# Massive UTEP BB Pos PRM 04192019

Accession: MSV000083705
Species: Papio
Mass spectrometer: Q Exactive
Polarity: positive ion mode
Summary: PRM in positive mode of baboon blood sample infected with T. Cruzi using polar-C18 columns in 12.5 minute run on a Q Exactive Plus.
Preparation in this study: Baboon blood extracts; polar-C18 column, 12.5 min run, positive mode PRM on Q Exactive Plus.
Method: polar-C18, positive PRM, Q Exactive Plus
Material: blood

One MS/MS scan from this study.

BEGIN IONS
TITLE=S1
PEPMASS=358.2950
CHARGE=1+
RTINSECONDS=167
70.066 43 C4H8N+
84.045 23 C4H6NO+
84.081 72 C5H10N+
89.060 55
103.039 100 C4H7O3+
110.072 22
133.086 40
137.096 53 C9H13O+
230.139 46 C11H20NO4+
270.131 98
END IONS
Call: Ion formula probably C20H40NO4+.
